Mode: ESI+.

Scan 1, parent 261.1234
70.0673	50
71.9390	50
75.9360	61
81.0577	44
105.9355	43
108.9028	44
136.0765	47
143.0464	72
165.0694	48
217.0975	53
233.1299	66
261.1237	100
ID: C14H17N2O3+; most likely C14H16N2O3 as [M+H]+. No structure assigned. It comes off at 3.3 min.

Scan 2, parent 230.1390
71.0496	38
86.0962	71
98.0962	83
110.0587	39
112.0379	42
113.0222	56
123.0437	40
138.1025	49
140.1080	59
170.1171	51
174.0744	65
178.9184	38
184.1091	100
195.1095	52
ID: Ion formula probably C11H20NO4+. A better scan would help confirm this. It comes off at 1.0 min.

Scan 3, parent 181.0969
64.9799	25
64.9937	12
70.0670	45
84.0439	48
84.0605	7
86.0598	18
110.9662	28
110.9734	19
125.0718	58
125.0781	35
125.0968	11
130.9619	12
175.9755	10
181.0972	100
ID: Ion formula probably C9H13N2O2+. It comes off at 1.3 min.

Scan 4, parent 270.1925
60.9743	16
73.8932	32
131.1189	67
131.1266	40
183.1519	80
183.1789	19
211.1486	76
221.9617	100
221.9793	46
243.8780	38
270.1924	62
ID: Ion formula probably C12H24N5O2+. A better scan would help confirm this. Some main peaks are unassigned, so the spectrum may be mixed. It comes off at 2.3 min.

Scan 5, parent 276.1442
86.0962	56	C5H12N+
87.0335	19
88.0393	60	C3H6NO2+
97.0282	27	C5H5O2+
112.0383	23	C5H6NO2+
128.1073	18	C7H14NO+
143.0600	27
212.1299	51
230.1384	100	C11H20NO4+
244.1327	17
254.1605	23
255.1651	16
258.1336	84	C12H20NO5+
276.1440	97	C12H22NO6+ precursor
ID: C12H22NO6+; most likely C12H21NO6 as [M+H]+. No structure assigned. Likely class: Carboxylic acids and derivatives. It comes off at 0.9 min.

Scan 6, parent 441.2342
70.0645	72	C4H8N+
70.0885	7
97.9789	21
97.9848	17
156.8447	10
169.1352	100
169.1485	33
169.1660	7
227.1006	24
245.1087	8	C5H17N4O7+
326.1742	84
326.2064	16	C16H28N3O4+
344.1800	40	C15H26N3O6+
344.2008	11
ID: Ion formula probably C20H33N4O7+. It comes off at 2.9 min.
Possible structures for C20H32N4O7 [M+H]+ (probability): CC(C)C(N)C(=O)N1CCCC1C(=O)N1CCCC1C(=O)NC(CCC(=O)O)C(=O)O (in silico): 4%; CC(C)C(N)C(=O)N1CCCC1C(=O)NC(CCC(=O)O)C(=O)N1CCCC1C(=O)O (in silico): 3%; CC(C)C(NC(=O)C1CCCN1C(=O)C(N)CCC(=O)O)C(=O)N1CCCC1C(=O)O (in silico): 3%; none of these: 90%

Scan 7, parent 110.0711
72.9369	100
72.9598	8
72.9708	5
72.9767	4
75.1025	6
82.0520	39
83.0600	100	C4H7N2+
83.0880	6
83.0960	4
93.0451	48	C5H5N2+
93.0631	9
93.0702	7
99.9469	31
99.9642	6
ID: C5H8N3+; most likely C5H7N3 as [M+H]+. No structure assigned. It comes off at 1.3 min.

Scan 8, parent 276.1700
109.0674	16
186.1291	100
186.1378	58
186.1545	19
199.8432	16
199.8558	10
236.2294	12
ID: Ion formula probably C15H22N3O2+. A better scan would help confirm this. It comes off at 2.0 min.

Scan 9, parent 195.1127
70.0658	38	C4H8N+
70.0874	2
80.0507	2
82.0669	3
97.0774	4
98.0611	32
98.0692	4
125.0715	41	C6H9N2O+
125.0925	5
153.0661	2	C7H9N2O2+
167.1185	35	C9H15N2O+
167.1420	4
193.0983	2
195.1138	100	C10H15N2O2+ precursor
ID: The ion is C10H15N2O2+. Likely class: Carboxylic acids and derivatives. A better scan would help confirm this. It comes off at 1.0 min.

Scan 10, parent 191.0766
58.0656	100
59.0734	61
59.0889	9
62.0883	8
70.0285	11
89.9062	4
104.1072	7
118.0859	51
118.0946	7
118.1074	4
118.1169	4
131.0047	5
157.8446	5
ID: No confident formula. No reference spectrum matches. It comes off at 0.6 min.

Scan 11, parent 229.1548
70.0653	100	C4H8N+
70.0873	6
211.1428	22	C11H19N2O2+
ID: C11H21N2O3+; most likely C11H20N2O3 as [M+H]+. No structure assigned. It comes off at 2.4 min.

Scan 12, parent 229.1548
70.0651	100	C4H8N+
72.0807	8	C4H10N+
106.9442	9
118.9433	9
121.0507	20
122.0542	13
129.0908	8	C7H13O2+
183.1468	8
193.8724	10
201.0880	8
216.1463	8
218.8650	11
225.1598	9
229.1541	31	C11H21N2O3+ precursor
ID: C11H21N2O3+; most likely C11H20N2O3 as [M+H]+. No structure assigned. It comes off at 1.9 min.
Possible structures for C11H20N2O3 [M+H]+ (probability): Pro-ile, CCC(C)C(NC(=O)C1CCCN1)C(=O)O: 15%; none of these: 85%

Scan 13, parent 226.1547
84.0439	28	C4H6NO+
84.0587	6
118.9187	7
118.9276	4
119.9453	6
139.9650	9
152.0550	24
154.8571	7
167.1176	4	C9H15N2O+
209.1286	100	C11H17N2O2+
209.1487	26
209.1601	13
209.1698	8
209.1818	4
ID: Ion formula probably C11H20N3O2+. It comes off at 0.9 min.

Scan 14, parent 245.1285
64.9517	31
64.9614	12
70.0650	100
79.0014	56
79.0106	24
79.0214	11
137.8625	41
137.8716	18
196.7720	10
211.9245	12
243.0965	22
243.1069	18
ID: C14H17N2O2+; most likely C14H16N2O2 as [M+H]+. No structure assigned. Some main peaks are unassigned, so the spectrum may be mixed. It comes off at 2.6 min.

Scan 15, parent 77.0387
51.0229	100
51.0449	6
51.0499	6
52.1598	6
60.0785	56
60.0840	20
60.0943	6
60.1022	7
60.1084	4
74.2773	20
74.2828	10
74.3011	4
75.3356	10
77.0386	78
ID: Ion formula probably C6H5+. A better scan would help confirm this. It comes off at 1.5 min.

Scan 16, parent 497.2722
76.9947	14
127.0873	20	C6H11N2O+
191.1054	12
230.1147	100
230.1420	11	C14H18N2O+•
230.1526	14
295.1009	11	C7H15N6O7+
371.2280	12	C17H31N4O5+
376.1165	10
385.2753	10
407.2365	18
453.2543	14
488.7360	13
497.2729	54	C22H37N6O7+ precursor
ID: [M+H]+ of C22H36N6O7; a weak lead is CCC(C)C(NC(=O)C1CCCN1C(=O)CN)C(=O)N1CCCC1C(=O)NC(CC(N)=O)C(=O)O or something close to it. A better scan would help confirm this. It comes off at 3.5 min.
Possible structures for C22H36N6O7 [M+H]+ (probability): CCC(C)C(NC(=O)C1CCCN1C(=O)CN)C(=O)N1CCCC1C(=O)NC(CC(N)=O)C(=O)O: 27%; CC(C)CC(NC(=O)C1CCCN1C(=O)CN)C(=O)N1CCCC1C(=O)NC(CC(N)=O)C(=O)O (in silico): 8%; none of these: 65%

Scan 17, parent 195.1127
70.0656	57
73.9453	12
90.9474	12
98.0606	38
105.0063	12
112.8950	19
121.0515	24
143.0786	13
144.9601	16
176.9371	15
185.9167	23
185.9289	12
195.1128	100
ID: Ion formula probably C10H15N2O2+. It comes off at 2.2 min.

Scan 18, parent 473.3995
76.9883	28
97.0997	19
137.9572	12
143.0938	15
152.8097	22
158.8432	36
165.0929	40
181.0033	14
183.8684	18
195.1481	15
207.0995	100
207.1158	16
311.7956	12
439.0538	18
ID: The ion is C31H53O3+. Some main peaks are unassigned, so the spectrum may be mixed. It comes off at 0.5 min.

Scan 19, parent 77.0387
50.0159	6
51.0227	95	C4H3+
51.0434	4
51.0510	4
77.0377	100	C6H5+ precursor
ID: Ion formula probably C6H5+. It comes off at 1.4 min.

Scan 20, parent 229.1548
58.0681	11
70.0654	100	C4H8N+
70.0810	15
70.0974	6
111.0547	18	C5H7N2O+
116.0701	43	C5H10NO2+
116.0807	18
116.0884	6
121.0653	42	C8H9O+
121.0783	13
171.1324	10
171.1565	5
229.1564	34	C11H21N2O3+ precursor
ID: C11H21N2O3+; most likely C11H20N2O3 as [M+H]+. No structure assigned. Likely class: Carboxylic acids and derivatives. It comes off at 3.0 min.

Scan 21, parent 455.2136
70.0663	37
214.9074	8
215.1386	100	C10H19N2O3+
215.1550	20	C14H19N2+
215.1795	6	C16H23+
312.9413	5
338.1358	23
341.2607	9
341.2727	8
352.1005	5
370.3544	8
370.3669	8
370.4102	8
409.1371	12
ID: C20H31N4O8+; most likely C20H30N4O8 as [M+H]+. No structure assigned. A better scan would help confirm this. It comes off at 3.6 min.
Possible structures for C20H30N4O8 [M+H]+ (probability): CC(C)C(NC(=O)C1CCCN1C(=O)C(CCC(=O)O)NC(=O)C1CCC(=O)N1)C(=O)O (in silico): 16%; none of these: 84%

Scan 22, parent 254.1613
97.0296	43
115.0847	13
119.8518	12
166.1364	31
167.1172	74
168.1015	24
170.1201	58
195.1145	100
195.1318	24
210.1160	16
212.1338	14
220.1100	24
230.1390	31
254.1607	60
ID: Ion formula probably C11H20N5O2+. A better scan would help confirm this. It comes off at 0.9 min.

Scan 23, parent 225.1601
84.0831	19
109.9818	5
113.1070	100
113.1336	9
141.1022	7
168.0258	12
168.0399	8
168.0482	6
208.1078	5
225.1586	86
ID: Ranked ion formulas (unconfirmed): C12H21N2O2+ 0.14. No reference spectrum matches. It comes off at 1.8 min.

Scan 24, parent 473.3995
106.8474	8
110.0713	39
167.1114	6
207.1019	100	C12H15O3+
271.9210	10
272.1833	10
291.9331	9
291.9665	7
313.0121	6
331.7629	9
345.1779	24
345.1922	9
358.2568	8
358.2719	7
ID: Likely alpha-TOCHOPHERYL ACETATE, CC(=O)Oc1c(C)c(C)c2c(c1C)CCC(C)(CCCC(C)CCCC(C)CCCC(C)C)O2 or a close isomer (C31H52O3, [M+H]+). It comes off at 1.7 min.
Possible structures for C31H52O3 [M+H]+ (probability): alpha-TOCHOPHERYL ACETATE, CC(=O)Oc1c(C)c(C)c2c(c1C)CCC(C)(CCCC(C)CCCC(C)CCCC(C)C)O2: 87%; none of these: 13%

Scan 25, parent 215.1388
53.0711	10
70.0654	100	C4H8N+
70.0763	18
86.0972	24	C5H12N+
86.1057	15
112.0810	5
113.9896	26
136.0763	26	C8H10NO+
136.0873	9
ID: Ion formula probably C10H19N2O3+. Likely class: Carboxylic acids and derivatives. It comes off at 3.7 min.
Possible structures for C10H18N2O3 [M+H]+ (probability): H-Pro-Val-OH, CC(C)C(NC(=O)C1CCCN1)C(=O)O: 32%; none of these: 68%

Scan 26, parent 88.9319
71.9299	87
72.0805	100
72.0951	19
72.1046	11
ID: Reads as inorganic or metal-containing ion. A better scan would help confirm this. It comes off at 0.5 min.

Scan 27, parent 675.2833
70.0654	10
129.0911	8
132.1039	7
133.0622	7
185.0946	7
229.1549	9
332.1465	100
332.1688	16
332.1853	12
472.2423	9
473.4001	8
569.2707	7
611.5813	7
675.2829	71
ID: No confident formula. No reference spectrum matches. It comes off at 2.9 min.

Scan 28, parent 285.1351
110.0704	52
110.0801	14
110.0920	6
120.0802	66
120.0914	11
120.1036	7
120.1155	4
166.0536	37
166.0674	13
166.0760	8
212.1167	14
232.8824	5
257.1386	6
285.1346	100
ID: No confident formula. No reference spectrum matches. It comes off at 2.5 min.

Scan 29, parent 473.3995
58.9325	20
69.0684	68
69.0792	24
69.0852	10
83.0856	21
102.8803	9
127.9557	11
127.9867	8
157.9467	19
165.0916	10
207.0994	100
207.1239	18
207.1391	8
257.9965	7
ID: The ion is C31H53O3+. A better scan would help confirm this. Some main peaks are unassigned, so the spectrum may be mixed. It comes off at 2.5 min.

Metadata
Organism or sample type: Bacillus subtilis
MS platform: 6545 Q-TOF LC/MS
Preparation in this study: Culture extracts analysed by LC-MS/MS on an Agilent 6545 Q-TOF.
This injection: strain: NCIB 3610
Study: Bacillus subtilis 3610 TTC induction preliminary results v1
